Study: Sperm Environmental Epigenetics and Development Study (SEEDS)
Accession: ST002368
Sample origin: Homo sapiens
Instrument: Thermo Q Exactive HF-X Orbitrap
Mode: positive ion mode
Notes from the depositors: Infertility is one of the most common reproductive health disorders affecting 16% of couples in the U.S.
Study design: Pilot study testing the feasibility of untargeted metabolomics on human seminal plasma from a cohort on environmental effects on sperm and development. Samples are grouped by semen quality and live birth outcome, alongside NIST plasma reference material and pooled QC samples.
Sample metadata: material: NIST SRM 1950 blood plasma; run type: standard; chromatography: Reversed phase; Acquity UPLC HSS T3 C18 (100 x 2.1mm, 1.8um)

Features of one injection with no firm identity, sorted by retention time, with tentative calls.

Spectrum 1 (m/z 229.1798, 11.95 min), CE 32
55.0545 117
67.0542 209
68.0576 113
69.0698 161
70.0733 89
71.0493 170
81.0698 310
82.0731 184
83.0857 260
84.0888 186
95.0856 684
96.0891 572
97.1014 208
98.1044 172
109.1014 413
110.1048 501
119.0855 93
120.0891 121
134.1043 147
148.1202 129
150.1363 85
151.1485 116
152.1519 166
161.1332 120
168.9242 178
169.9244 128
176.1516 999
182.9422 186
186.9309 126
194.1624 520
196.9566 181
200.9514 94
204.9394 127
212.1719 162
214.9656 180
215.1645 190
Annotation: Likely formula C13H24O3 ([M+H]+, ion C13H25O3+). Some main peaks are unassigned, so the spectrum may be mixed. The spectrum may be mixed.

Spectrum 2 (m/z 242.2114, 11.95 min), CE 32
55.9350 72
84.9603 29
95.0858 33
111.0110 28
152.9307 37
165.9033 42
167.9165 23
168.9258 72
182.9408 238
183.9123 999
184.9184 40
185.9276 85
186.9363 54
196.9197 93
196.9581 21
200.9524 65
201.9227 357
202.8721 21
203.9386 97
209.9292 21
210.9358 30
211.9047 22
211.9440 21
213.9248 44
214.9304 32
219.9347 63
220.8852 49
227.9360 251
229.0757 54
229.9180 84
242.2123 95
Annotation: The ion is C14H28NO2+. A better scan would help confirm this. Some main peaks are unassigned, so the spectrum may be mixed. The spectrum may be mixed.

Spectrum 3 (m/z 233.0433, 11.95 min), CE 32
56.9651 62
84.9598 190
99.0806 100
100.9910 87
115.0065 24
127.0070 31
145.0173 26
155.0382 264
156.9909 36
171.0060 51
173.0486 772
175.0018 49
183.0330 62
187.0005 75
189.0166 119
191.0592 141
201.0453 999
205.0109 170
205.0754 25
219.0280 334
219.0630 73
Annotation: Not annotated. The spectrum may be mixed.

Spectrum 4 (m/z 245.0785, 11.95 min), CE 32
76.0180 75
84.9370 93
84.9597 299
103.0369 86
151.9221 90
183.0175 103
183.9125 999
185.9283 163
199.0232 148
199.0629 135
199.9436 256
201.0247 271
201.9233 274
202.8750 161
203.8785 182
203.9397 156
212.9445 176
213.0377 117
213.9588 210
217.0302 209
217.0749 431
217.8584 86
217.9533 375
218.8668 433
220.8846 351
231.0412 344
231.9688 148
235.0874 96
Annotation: The ion is C12H14NaO4+. Another ion of the same compound would help confirm this. Some main peaks are unassigned, so the spectrum may be mixed. The spectrum may be mixed.

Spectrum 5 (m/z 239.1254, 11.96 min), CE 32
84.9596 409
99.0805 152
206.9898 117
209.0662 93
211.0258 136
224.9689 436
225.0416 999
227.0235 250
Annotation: Likely siloxane background ion. Estimated probability 0.95. The spectrum may be mixed.

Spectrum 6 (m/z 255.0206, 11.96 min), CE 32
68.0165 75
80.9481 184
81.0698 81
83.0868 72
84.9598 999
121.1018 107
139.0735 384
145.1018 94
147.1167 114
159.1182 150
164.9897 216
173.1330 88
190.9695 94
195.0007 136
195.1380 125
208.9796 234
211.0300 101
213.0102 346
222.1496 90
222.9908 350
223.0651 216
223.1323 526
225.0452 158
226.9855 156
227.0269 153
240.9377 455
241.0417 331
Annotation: Probably not a sample metabolite as such: calcium adduct ion, CaC6H15O6S+. Estimated probability 0.57. The spectrum may be mixed.

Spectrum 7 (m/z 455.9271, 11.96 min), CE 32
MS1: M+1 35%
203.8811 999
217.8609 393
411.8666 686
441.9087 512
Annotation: Likely inorganic or metal-containing ion. Estimated probability 0.65.

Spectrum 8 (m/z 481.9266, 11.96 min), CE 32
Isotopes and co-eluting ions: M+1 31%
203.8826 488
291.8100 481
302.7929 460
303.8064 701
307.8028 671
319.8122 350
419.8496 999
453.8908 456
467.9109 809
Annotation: Likely inorganic or metal-containing ion. Estimated probability 0.80.

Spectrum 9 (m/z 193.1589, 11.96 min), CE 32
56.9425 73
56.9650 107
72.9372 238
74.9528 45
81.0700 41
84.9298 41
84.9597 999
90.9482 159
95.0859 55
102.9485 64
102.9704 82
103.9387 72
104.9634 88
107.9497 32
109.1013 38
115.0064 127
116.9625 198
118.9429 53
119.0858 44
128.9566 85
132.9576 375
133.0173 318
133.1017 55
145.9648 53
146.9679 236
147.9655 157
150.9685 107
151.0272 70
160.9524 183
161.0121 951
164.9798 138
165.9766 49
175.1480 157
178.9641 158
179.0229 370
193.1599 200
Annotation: Ion formula probably C13H21O+. Another ion of the same compound would help confirm this. Some main peaks are unassigned, so the spectrum may be mixed. The spectrum may be mixed.

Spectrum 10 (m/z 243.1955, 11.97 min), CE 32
55.0547 143 C4H7+ (C10H20O3 lost)
55.9344 81
57.0703 81 C4H9+ (C10H18O3 lost)
67.0544 211 C5H7+ (C9H20O3 lost)
69.0700 124 C5H9+ (C9H18O3 lost)
81.0701 455 C6H9+ (C8H18O3 lost)
83.0857 336 C6H11+ (C8H16O3 lost)
84.9595 224
95.0857 817 C7H11+ (C7H16O3 lost)
97.0648 82 C6H9O+ (C8H18O2 lost)
97.1011 251 C7H13+ (C7H14O3 lost)
99.0812 125 C6H11O+ (C8H16O2 lost)
105.0702 115 C8H9+ (C6H18O3 lost)
107.0861 110 C8H11+ (C6H16O3 lost)
109.1012 489 C8H13+ (C6H14O3 lost)
119.0862 150 C9H11+ (C5H16O3 lost)
123.1157 102
133.1016 108 C10H13+ (C4H14O3 lost)
135.1145 90
147.1171 142 C11H15+ (C3H12O3 lost)
175.1480 637 C13H19+ (CH8O3 lost)
183.9104 126
184.9128 316
193.1593 300 C13H21O+ (CH6O2 lost)
196.9188 203
196.9619 105
202.8747 138
202.9239 117
210.9380 189
211.0656 295
211.1689 113 C13H23O2+ (CH4O lost)
214.9294 111
214.9749 79
220.8849 312
228.9234 128
229.0750 999
Annotation: The ion is C14H27O3+. Estimated probability 0.99. The spectrum may be mixed.

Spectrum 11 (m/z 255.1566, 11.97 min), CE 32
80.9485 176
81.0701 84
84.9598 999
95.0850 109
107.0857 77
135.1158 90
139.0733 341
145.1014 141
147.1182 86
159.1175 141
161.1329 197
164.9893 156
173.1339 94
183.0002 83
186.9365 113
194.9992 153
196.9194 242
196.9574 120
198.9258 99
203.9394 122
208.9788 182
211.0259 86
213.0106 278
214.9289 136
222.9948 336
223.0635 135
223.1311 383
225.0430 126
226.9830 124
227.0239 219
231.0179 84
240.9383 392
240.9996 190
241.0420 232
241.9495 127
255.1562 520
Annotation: Neutral losses: CH4O to 223.1311. The spectrum may be mixed.

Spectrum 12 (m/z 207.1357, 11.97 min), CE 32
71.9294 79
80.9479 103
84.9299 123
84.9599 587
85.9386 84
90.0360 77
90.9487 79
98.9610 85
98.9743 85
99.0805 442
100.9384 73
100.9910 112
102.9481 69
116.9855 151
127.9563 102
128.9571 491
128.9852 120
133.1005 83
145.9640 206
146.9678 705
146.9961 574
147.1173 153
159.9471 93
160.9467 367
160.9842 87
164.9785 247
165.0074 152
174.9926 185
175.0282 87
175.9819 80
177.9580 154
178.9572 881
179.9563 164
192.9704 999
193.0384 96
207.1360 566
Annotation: By mass alone: 99.0805 C6H11O+. The spectrum may be mixed.

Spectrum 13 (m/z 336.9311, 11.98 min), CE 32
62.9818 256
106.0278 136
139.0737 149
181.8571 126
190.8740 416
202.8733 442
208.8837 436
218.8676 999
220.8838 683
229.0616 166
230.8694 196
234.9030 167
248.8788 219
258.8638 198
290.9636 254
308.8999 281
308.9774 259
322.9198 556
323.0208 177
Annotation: Likely inorganic or metal-containing ion. Estimated probability 0.80. The spectrum may be mixed.

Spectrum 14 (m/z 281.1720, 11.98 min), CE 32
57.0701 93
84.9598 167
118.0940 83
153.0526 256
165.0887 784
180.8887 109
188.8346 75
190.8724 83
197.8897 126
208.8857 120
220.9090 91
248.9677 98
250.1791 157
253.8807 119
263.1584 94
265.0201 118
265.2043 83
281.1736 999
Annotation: Ion formula probably C14H26NaO4+. A better scan would help confirm this. The spectrum may be mixed.

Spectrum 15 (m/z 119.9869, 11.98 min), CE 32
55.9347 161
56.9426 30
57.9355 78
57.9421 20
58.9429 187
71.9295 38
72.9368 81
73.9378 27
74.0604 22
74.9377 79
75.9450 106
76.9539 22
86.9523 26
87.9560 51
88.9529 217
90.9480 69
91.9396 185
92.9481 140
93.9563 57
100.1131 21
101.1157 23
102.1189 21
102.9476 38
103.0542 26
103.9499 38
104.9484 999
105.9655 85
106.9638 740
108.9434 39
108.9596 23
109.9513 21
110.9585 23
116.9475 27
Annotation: Likely inorganic or metal-containing ion. Estimated probability 0.80. The spectrum may be mixed.

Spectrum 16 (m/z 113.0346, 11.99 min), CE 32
67.0543 42
68.0495 22
69.0448 103 C3H5N2+ (CO2 lost)
69.0697 18
70.0289 171 C3H4NO+ (HNCO lost)
70.0650 24
71.0489 30
81.0442 20
82.0289 37
85.0761 31
95.0243 26 C4H3N2O+ (H2O lost)
95.0501 22
95.0849 21
96.0078 128 C4H2NO2+ (NH3 lost)
96.0442 29
99.0032 27
113.0350 999 C4H5N2O2+ precursor
Annotation: Tentatively Uracil, O=c1cc[nH]c(=O)[nH]1 (C4H4N2O2, [M+H]+). Estimated probability 0.64. The spectrum may be mixed.
Ranked candidates for C4H4N2O2 [M+H]+: Uracil, O=c1cc[nH]c(=O)[nH]1: 0.64; not listed: 0.36
